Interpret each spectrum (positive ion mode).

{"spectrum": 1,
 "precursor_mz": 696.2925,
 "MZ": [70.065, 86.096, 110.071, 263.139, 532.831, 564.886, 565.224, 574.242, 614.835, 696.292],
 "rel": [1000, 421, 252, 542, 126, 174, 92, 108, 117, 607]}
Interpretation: By mass alone: 110.071 C5H8N3+, 86.096 C5H12N+, 70.065 C4H8N+. No confident formula. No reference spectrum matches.

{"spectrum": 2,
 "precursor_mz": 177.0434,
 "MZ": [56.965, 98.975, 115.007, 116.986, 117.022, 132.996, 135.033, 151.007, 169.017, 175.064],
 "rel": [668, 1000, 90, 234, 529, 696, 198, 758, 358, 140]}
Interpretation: Neutral losses: C2H2O to 135.033, C2H4O2 to 117.022. No confident formula. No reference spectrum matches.

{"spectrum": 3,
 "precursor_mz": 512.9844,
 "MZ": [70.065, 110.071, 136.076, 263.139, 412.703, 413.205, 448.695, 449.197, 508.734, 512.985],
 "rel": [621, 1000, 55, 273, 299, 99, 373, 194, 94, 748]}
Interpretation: By mass alone: 136.076 C8H10NO+, 110.071 C5H8N3+, 70.065 C4H8N+. No confident formula. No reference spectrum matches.

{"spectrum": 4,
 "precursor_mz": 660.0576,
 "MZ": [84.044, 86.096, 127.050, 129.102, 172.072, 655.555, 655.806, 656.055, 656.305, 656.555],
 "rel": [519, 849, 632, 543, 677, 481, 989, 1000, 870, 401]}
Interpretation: By mass alone: 172.072 C6H10N3O3+, 129.102 C6H13N2O+, 127.050 C5H7N2O2+, 86.096 C5H12N+, 84.044 C4H6NO+. No confident formula. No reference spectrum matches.

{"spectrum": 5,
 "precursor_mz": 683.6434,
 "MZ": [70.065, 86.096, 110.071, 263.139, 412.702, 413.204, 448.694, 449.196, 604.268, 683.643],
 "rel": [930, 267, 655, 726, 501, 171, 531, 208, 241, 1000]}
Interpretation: By mass alone: 110.071 C5H8N3+, 86.096 C5H12N+, 70.065 C4H8N+. No confident formula. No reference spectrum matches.

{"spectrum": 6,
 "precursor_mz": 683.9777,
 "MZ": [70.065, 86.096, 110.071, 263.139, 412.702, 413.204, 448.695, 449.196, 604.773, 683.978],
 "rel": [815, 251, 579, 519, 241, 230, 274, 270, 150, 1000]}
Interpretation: By mass alone: 110.071 C5H8N3+, 86.096 C5H12N+, 70.065 C4H8N+. No confident formula. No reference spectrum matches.

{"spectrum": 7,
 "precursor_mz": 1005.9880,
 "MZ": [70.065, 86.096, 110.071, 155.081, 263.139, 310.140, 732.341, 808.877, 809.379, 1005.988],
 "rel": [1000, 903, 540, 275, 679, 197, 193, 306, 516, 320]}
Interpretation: By mass alone: 155.081 C7H11N2O2+, 110.071 C5H8N3+, 86.096 C5H12N+, 70.065 C4H8N+. No confident formula. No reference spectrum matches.

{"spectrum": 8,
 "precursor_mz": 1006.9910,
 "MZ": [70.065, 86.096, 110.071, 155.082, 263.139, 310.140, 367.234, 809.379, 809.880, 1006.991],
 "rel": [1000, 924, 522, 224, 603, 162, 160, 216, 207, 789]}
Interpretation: By mass alone: 155.082 C7H11N2O2+, 110.071 C5H8N3+, 86.096 C5H12N+, 70.065 C4H8N+. No confident formula. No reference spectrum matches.

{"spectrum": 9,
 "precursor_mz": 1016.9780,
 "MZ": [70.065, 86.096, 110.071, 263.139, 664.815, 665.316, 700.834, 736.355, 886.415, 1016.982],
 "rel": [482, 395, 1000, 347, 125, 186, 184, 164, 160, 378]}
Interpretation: By mass alone: 110.071 C5H8N3+, 86.096 C5H12N+, 70.065 C4H8N+. No confident formula. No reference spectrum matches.

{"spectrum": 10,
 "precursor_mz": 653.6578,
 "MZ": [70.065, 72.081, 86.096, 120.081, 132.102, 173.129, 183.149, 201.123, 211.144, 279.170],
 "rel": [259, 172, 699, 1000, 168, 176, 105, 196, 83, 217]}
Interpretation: By mass alone: 173.129 C8H17N2O2+, 132.102 C6H14NO2+, 120.081 C8H10N+, 86.096 C5H12N+, 72.081 C4H10N+, 70.065 C4H8N+. No confident formula. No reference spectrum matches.

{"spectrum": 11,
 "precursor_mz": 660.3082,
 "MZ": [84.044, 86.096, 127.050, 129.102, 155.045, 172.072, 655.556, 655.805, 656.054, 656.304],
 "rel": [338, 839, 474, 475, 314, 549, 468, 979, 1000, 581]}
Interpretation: By mass alone: 172.072 C6H10N3O3+, 155.045 C6H7N2O3+, 129.102 C6H13N2O+, 127.050 C5H7N2O2+, 86.096 C5H12N+, 84.044 C4H6NO+. No confident formula. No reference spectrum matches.

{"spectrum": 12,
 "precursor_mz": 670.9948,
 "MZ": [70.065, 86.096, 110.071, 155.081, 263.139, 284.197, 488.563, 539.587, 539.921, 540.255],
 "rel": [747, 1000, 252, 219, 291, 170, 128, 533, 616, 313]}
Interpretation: By mass alone: 155.081 C7H11N2O2+, 110.071 C5H8N3+, 86.096 C5H12N+, 70.065 C4H8N+. No confident formula. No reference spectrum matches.

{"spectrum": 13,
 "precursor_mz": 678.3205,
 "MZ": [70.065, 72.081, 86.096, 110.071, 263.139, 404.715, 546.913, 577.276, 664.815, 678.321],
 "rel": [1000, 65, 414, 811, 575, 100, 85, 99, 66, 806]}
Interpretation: By mass alone: 110.071 C5H8N3+, 86.096 C5H12N+, 72.081 C4H10N+, 70.065 C4H8N+. Ranked ion formulas (unconfirmed): C37H48N3O7S+ (score 0.12, explains 66%). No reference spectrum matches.

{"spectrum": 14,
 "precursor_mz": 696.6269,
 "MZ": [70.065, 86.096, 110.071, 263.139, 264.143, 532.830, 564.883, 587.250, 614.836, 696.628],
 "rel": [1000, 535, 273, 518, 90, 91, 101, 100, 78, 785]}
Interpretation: By mass alone: 110.071 C5H8N3+, 86.096 C5H12N+, 70.065 C4H8N+. No confident formula. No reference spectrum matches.

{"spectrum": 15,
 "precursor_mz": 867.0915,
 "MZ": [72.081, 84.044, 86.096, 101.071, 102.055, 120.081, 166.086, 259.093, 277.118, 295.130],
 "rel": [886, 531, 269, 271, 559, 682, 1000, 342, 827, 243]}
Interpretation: By mass alone: 166.086 C9H12NO2+, 120.081 C8H10N+, 102.055 C4H8NO2+, 101.071 C4H9N2O+, 86.096 C5H12N+, 84.044 C4H6NO+, 72.081 C4H10N+. No confident formula. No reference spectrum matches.

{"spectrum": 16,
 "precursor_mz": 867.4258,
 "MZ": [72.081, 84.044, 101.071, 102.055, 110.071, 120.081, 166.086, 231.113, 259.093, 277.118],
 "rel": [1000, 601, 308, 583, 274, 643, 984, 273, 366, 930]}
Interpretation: By mass alone: 120.081 C8H10N+, 110.071 C5H8N3+, 102.055 C4H8NO2+, 101.071 C4H9N2O+, 84.044 C4H6NO+, 72.081 C4H10N+. No confident formula. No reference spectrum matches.

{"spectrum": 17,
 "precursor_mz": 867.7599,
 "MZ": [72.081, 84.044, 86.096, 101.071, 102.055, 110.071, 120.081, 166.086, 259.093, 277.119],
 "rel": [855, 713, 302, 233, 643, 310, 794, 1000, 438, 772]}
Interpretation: By mass alone: 120.081 C8H10N+, 110.071 C5H8N3+, 102.055 C4H8NO2+, 101.071 C4H9N2O+, 86.096 C5H12N+, 84.044 C4H6NO+, 72.081 C4H10N+. No confident formula. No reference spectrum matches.

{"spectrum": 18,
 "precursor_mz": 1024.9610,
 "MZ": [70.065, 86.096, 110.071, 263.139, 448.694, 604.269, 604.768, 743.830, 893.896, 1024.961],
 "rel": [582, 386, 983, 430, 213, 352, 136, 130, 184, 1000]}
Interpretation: By mass alone: 110.071 C5H8N3+, 86.096 C5H12N+, 70.065 C4H8N+. No confident formula. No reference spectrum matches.

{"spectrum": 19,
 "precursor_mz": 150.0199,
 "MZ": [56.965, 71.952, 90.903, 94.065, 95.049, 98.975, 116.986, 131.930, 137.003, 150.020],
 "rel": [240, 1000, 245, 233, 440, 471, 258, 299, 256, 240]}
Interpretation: Likely inorganic or metal-containing ion. Estimated probability 0.65.

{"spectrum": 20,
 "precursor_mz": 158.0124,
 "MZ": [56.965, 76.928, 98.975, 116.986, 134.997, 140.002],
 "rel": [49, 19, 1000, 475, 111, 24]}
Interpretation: Reads as calcium adduct ion (CaC4H8NO3+). Estimated probability 0.91.

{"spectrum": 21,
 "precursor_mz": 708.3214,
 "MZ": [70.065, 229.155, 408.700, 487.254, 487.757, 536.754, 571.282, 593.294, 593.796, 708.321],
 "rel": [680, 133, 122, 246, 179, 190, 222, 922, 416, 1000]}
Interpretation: By mass alone: 70.065 C4H8N+. No confident formula. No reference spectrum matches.

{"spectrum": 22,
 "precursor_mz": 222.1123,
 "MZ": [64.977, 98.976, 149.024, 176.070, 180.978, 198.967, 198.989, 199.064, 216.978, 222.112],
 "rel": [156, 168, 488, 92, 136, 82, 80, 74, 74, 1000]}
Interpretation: C12H16NO3+; most likely C12H15NO3 as [M+H]+. No structure assigned.

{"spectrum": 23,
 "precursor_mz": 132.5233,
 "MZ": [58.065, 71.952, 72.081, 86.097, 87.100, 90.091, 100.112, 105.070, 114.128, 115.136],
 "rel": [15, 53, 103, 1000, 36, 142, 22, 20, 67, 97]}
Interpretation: No confident formula. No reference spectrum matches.

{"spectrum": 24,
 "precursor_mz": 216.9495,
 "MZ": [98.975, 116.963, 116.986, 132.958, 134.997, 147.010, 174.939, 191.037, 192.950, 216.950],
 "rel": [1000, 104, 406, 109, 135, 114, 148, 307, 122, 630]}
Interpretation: Likely inorganic or metal-containing ion. Estimated probability 0.80.

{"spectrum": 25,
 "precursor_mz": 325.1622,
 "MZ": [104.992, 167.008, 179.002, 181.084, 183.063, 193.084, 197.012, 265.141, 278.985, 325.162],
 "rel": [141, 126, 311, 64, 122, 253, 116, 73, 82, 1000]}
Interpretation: Neutral losses: C2H4O2 to 265.141. No confident formula. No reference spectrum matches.

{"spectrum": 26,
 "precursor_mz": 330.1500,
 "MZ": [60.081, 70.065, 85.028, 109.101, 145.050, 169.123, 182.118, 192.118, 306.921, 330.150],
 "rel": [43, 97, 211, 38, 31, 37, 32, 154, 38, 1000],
 "assignment": ["C3H10N+", "C4H8N+", "C4H5O2+", "C8H13+", "", "C10H17O2+ loss of C9H4FNO", "C10H16NO2+ loss of C9H5FO", "C12H15FN+ loss of C7H6O3", "", "C19H21FNO3+ (precursor)"]}
Interpretation: [M+H]+ of C19H20FNO3; best candidate, uncertain: Paroxetine, Fc1ccc(C2CCNCC2COc2ccc3c(c2)OCO3)cc1. Likely class: Piperidines. Estimated probability 0.62.
Structure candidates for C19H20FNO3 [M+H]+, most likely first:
  Paroxetine, Fc1ccc(C2CCNCC2COc2ccc3c(c2)OCO3)cc1: 0.62
  none of these: 0.38

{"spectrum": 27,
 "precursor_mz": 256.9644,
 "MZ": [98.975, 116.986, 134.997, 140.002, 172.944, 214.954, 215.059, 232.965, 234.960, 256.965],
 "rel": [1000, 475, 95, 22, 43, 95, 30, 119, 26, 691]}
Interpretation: Likely inorganic or metal-containing ion. Estimated probability 0.80.

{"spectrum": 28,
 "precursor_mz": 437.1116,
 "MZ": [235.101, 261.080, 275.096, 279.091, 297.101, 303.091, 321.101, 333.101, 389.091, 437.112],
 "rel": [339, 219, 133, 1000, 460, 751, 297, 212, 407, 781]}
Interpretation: Likely metal adduct ion. Estimated probability 0.60.

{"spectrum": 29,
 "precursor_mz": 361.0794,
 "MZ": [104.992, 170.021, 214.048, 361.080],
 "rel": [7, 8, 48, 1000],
 "assignment": ["", "C8H5NNaO2+ loss of C10H9NO3", "C10H9NNaO3+ loss of C8H5NO2", "C18H14N2NaO5+ (precursor)"]}
Interpretation: Best ion formula, uncertain: C18H14N2NaO5+. Estimated probability 0.64.
Structure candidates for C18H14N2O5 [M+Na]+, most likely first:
  4-anilino-3-(1,3-dioxoisoindol-2-yl)-4-oxobutanoic acid, O=C(O)CC(C(=O)Nc1ccccc1)N1C(=O)c2ccccc2C1=O: 0.10
  none of these: 0.90

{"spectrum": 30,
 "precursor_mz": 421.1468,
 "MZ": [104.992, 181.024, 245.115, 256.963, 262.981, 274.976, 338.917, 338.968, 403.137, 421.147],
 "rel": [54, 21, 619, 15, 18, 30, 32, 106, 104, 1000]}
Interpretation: Neutral losses: H2O to 403.137, C6H8O6 to 245.115. No confident formula. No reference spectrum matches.

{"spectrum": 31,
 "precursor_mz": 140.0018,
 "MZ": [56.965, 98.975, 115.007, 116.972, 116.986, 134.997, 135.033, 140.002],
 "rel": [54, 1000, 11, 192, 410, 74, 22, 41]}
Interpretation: Likely inorganic or metal-containing ion. Estimated probability 0.80.

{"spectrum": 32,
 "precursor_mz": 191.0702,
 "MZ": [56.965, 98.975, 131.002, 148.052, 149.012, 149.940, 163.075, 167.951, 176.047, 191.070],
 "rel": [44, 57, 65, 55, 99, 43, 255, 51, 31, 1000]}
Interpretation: Composition C11H11O3+; not identified further.

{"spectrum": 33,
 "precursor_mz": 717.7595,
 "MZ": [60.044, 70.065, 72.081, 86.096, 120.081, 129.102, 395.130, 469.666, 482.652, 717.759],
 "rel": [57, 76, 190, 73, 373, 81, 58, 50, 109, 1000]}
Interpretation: By mass alone: 129.102 C6H13N2O+, 120.081 C8H10N+, 86.096 C5H12N+, 72.081 C4H10N+, 70.065 C4H8N+, 60.044 C2H6NO+. Ranked ion formulas (unconfirmed): C48H97N2O+ (score 0.27, explains 46%). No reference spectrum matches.

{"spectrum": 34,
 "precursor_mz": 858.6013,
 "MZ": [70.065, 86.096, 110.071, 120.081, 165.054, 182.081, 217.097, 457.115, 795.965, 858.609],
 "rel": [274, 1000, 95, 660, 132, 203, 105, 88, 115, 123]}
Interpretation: By mass alone: 120.081 C8H10N+, 110.071 C5H8N3+, 86.096 C5H12N+, 70.065 C4H8N+. No confident formula. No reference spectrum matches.
